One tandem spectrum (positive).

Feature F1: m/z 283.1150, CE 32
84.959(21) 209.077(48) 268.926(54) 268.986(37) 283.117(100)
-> Best ion formula, uncertain: C12H20NaO6+. A better scan would help confirm this. It comes off at 6.9 min.

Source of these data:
Sample origin: Homo sapiens
MS platform: Thermo Q Exactive HF-X Orbitrap
Run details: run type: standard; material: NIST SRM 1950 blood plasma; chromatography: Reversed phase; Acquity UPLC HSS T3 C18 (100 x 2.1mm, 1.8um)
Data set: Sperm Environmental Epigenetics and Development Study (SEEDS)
